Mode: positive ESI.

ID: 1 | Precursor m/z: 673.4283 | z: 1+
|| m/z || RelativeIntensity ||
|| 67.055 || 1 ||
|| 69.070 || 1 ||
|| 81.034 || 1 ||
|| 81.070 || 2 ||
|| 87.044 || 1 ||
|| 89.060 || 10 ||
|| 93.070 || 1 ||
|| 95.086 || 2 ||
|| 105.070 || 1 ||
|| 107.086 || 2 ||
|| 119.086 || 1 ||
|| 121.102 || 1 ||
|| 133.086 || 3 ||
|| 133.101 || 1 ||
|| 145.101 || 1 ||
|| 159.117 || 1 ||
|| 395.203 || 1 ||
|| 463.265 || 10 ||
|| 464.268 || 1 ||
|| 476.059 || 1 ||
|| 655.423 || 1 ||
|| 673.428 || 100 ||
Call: Small ions: 159.117 C12H15+, 145.101 C11H13+, 133.101 C10H13+, 133.086 C6H13O3+, 119.086 C9H11+, 107.086 C8H11+, 105.070 C8H9+, 95.086 C7H11+, 93.070 C7H9+, 89.060 C4H9O2+, 87.044 C4H7O2+, 81.070 C6H9+, 81.034 C5H5O+, 69.070 C5H9+, 67.055 C5H7+. Often a marker: 133.086 (polyethylene glycol unit), 89.060 (polyethylene glycol unit); isomers are possible. No confident formula. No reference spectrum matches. Elutes at 446 s.

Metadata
Sample origin: Euphorbiaceae
MS platform: Q-Exactive Plus
Preparation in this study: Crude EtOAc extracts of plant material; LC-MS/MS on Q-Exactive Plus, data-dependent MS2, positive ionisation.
Setting: New Caledonia
Method: Q-Exactive Plus, ddMS2, positive mode
Material: plant crude extract
Extract: ethyl acetate
Dataset: New Caledonian Euphorbiaceae part2
Repository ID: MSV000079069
